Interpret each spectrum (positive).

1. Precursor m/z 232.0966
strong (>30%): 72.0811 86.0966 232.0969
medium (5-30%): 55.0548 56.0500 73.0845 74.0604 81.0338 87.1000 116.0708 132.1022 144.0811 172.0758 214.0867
Precursor loses C2H4O2 to 172.0758. Best ion formula, uncertain: C13H14NO3+. This spectrum alone may not be enough to confirm it. Eluted at 74 s.

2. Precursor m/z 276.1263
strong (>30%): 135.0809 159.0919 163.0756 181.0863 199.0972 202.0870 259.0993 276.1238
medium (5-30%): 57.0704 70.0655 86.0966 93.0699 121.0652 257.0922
Precursor loses NH3 to 259.0993. Small ions: 93.0699 C7H9+, 86.0966 C5H12N+, 70.0655 C4H8N+, 57.0704 C4H9+. Candidate ion formulas, none certain: C12H22NO4S+ (67% of fragment height). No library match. Eluted at 145 s.

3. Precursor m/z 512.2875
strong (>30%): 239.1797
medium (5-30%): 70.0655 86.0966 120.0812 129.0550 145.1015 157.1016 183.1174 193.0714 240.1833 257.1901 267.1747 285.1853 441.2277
Best ion formula, uncertain: C26H42NO9+. Estimated probability 0.81. Eluted at 168 s.

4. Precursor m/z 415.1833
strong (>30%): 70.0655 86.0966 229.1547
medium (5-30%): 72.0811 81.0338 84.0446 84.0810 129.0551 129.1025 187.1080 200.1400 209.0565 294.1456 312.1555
Small ions: 86.0966 C5H12N+, 84.0810 C5H10N+, 84.0446 C4H6NO+, 72.0811 C4H10N+, 70.0655 C4H8N+. Formula: undetermined. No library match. Eluted at 105 s.

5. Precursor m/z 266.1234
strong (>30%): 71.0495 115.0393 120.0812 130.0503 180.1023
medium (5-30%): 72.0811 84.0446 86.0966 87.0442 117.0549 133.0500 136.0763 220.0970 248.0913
Best ion formula, uncertain: C10H20NO7+. Estimated probability 0.77. Eluted at 133 s.

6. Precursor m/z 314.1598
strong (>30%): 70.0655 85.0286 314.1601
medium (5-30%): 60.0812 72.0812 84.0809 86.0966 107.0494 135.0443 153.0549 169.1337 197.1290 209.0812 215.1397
Best ion formula, uncertain: C15H24NO6+. This ion alone may not settle the call. Estimated probability 0.74. Eluted at 74 s.

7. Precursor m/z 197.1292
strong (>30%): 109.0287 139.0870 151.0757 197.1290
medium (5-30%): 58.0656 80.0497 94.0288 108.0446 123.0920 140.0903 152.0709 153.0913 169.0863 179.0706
Precursor loses C2H7N to 152.0709. Best ion formula, uncertain: C10H17N2O2+. Estimated probability 0.57. Eluted at 143 s.

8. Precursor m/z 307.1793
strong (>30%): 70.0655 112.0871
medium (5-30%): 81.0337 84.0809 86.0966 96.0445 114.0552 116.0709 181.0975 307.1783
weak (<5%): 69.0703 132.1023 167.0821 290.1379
Small ions: 116.0709 C5H10NO2+, 112.0871 C5H10N3+, 96.0445 C5H6NO+, 86.0966 C5H12N+, 70.0655 C4H8N+. Formula: undetermined. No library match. Eluted at 125 s.

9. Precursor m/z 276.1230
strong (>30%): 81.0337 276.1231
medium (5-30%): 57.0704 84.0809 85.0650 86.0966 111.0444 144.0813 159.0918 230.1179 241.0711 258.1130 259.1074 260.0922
Precursor loses H2O to 258.1130, CH2O2 to 230.1179, C5H8O4 to 144.0813. Best ion formula, uncertain: C15H18NO4+. Estimated probability 0.82. Eluted at 78 s.

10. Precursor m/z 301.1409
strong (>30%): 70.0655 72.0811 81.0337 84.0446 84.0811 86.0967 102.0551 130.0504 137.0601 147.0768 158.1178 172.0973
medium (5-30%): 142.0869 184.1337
Precursor loses C5H7NO3 to 172.0973. Small ions: 130.0504 C5H8NO3+, 86.0967 C5H12N+, 84.0811 C5H10N+, 72.0811 C4H10N+, 70.0655 C4H8N+. Formula: undetermined. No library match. Eluted at 93 s.

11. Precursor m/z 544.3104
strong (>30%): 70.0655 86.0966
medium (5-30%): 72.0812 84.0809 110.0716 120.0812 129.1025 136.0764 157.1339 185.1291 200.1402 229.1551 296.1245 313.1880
Small ions: 120.0812 C8H10N+, 86.0966 C5H12N+, 84.0809 C5H10N+, 72.0812 C4H10N+, 70.0655 C4H8N+. Formula: undetermined. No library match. Eluted at 152 s.

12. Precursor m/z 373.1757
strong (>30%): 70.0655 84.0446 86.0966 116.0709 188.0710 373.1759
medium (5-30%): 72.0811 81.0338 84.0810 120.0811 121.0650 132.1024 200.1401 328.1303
Small ions: 121.0650 C8H9O+, 116.0709 C5H10NO2+, 86.0966 C5H12N+, 84.0446 C4H6NO+, 70.0655 C4H8N+. Candidate ion formulas, none certain: C20H25N2O5+ (92% of fragment height). The first would be C20H24N2O5 as [M+H]+. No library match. Eluted at 173 s.

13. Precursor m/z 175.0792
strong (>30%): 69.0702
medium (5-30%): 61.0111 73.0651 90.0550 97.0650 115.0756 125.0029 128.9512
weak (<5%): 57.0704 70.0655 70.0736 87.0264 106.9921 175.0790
Best ion formula, uncertain: C8H15O2S+. This ion alone may not settle the call. Estimated probability 0.84. Eluted at 117 s.

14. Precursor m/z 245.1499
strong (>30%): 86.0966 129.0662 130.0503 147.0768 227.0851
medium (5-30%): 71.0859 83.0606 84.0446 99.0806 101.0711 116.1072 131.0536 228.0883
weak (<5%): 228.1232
Precursor loses C5H7NO3 to 116.1072. [M+H]+ of C11H20N2O4; a weak lead is hexanoylglutamine, CCCCCC(=O)NC(CCC(N)=O)C(=O)O or something close to it. Likely class: Carboxylic acids and derivatives. Estimated probability 0.65. Eluted at 141 s.
Ranked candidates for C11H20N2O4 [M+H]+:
  hexanoylglutamine, CCCCCC(=O)NC(CCC(N)=O)C(=O)O (0.33)
  something else (0.67)

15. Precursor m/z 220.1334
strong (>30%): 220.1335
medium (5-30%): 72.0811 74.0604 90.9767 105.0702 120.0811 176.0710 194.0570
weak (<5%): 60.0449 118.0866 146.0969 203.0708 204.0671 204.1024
Best ion formula, uncertain: C13H18NO2+. Estimated probability 0.84. Eluted at 96 s.
Ranked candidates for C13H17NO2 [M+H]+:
  alminoprofen, C=C(C)CNc1ccc(C(C)C(=O)O)cc1 (0.10)
  4-oxo-N-(2-phenylethyl)pentanamide, CC(=O)CCC(=O)NCCc1ccccc1 (0.03)
  something else (0.87)

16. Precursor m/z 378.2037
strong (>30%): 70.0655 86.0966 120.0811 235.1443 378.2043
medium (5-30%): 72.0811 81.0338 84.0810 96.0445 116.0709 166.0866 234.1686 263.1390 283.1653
Best ion formula, uncertain: C19H28N3O5+. Estimated probability 0.67. Eluted at 156 s.

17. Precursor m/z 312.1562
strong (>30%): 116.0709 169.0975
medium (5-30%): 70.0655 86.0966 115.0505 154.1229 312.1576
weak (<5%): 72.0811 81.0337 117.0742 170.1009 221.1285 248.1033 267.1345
Small ions: 169.0975 C8H13N2O2+, 154.1229 C9H16NO+, 116.0709 C5H10NO2+, 115.0505 C4H7N2O2+, 70.0655 C4H8N+. Candidate ion formulas, none certain: C14H22N3O5+ (90% of fragment height). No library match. Eluted at 159 s.

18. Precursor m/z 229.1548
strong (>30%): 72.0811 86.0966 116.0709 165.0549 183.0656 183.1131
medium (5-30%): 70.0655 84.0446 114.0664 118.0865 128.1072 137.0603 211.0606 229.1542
Precursor loses C2H6O to 183.1131. Likely formula C11H20N2O3 ([M+H]+, ion C11H21N2O3+). Likely class: Carboxylic acids and derivatives. Estimated probability 0.84. Eluted at 98 s.
Ranked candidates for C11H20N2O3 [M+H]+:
  Leucylproline, CC(C)CC(N)C(=O)N1CCCC1C(=O)O (0.22)
  H-Ile-Pro-OH, CCC(C)C(N)C(=O)N1CCCC1C(=O)O (0.05)
  something else (0.73)

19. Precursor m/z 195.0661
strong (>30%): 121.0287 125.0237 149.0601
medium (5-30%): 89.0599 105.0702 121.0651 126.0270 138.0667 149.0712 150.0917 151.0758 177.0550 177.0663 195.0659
Likely calcium adduct ion: CaC5H14N3ONa+. Estimated probability 0.53. Eluted at 135 s.

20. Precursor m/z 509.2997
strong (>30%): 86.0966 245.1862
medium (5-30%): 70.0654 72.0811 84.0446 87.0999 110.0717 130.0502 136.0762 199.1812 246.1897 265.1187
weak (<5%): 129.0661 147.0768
Small ions: 136.0762 C8H10NO+, 130.0502 C5H8NO3+, 110.0717 C5H8N3+, 86.0966 C5H12N+, 72.0811 C4H10N+. Formula: undetermined. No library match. Eluted at 121 s.

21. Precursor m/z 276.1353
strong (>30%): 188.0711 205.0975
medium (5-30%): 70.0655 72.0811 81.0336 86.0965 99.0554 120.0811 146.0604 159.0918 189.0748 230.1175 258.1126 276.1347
[M+H]+ of C14H17N3O3; a weak lead is Alanyl-tryptophan, CC(N)C(=O)NC(Cc1c[nH]c2ccccc12)C(=O)O or something close to it. Likely class: Carboxylic acids and derivatives. Estimated probability 0.70. Eluted at 113 s.
Ranked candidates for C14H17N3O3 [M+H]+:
  Alanyl-tryptophan, CC(N)C(=O)NC(Cc1c[nH]c2ccccc12)C(=O)O (0.70)
  something else (0.30)

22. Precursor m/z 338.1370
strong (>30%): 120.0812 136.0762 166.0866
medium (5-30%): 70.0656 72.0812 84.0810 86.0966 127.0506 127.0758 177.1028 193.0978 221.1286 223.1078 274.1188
Small ions: 136.0762 C8H10NO+, 127.0758 C7H11O2+, 127.0506 C5H7N2O2+, 120.0812 C8H10N+, 72.0812 C4H10N+. Formula: undetermined. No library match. Eluted at 83 s.

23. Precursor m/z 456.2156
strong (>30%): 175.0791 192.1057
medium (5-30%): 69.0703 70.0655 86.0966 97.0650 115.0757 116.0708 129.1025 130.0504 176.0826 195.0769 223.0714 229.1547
Small ions: 129.1025 C6H13N2O+, 116.0708 C5H10NO2+, 115.0757 C6H11O2+, 70.0655 C4H8N+, 69.0703 C5H9+. Formula: undetermined. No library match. Eluted at 117 s.

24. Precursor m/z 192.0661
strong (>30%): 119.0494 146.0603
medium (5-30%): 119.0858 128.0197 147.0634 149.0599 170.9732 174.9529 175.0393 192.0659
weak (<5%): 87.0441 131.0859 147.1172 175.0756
Precursor loses CH2O2 to 146.0603. Likely formula C10H9NO3 ([M+H]+, ion C10H10NO3+). Estimated probability 0.79. Eluted at 107 s.

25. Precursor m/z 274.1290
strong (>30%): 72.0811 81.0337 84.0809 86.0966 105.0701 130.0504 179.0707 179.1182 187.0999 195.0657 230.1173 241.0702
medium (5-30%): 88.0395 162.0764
Best ion formula, uncertain: C12H20NO6+. This scan alone may not settle the call. Estimated probability 0.73. Eluted at 89 s.

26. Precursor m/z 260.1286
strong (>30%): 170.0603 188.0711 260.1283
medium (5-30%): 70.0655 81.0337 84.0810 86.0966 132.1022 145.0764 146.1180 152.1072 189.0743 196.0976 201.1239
Likely formula C15H17NO3 ([M+H]+, ion C15H18NO3+). Estimated probability 0.70. Eluted at 127 s.

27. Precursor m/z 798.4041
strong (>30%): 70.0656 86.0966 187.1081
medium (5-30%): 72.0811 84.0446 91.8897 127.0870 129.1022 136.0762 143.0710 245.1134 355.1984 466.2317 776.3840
Small ions: 143.0710 C7H11O3+, 86.0966 C5H12N+, 84.0446 C4H6NO+, 72.0811 C4H10N+, 70.0656 C4H8N+. Formula: undetermined. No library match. Eluted at 146 s.

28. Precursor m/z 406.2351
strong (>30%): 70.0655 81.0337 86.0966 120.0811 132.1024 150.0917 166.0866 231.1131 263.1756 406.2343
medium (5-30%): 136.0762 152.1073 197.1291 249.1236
Best ion formula, uncertain: C24H33NNaO3+. This ion alone may not settle the call. Estimated probability 0.56. Eluted at 165 s.

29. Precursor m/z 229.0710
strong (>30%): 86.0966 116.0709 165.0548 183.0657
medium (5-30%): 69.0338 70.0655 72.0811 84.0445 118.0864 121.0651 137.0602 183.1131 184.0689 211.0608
Precursor loses H2O to 211.0608, CH2O2 to 183.0657, CH2O2 + H2O to 165.0548. Small ions: 137.0602 C8H9O2+, 121.0651 C8H9O+, 84.0445 C4H6NO+, 70.0655 C4H8N+, 69.0338 C4H5O+. Formula: undetermined. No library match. Eluted at 88 s.

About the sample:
Species: Homo sapiens
MS platform: Q Exactive
Preparation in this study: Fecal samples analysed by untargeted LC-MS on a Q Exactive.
Clinical group: inflammatory bowel disease
Material: feces
Data set: IBD Stool Samples Metabolomics
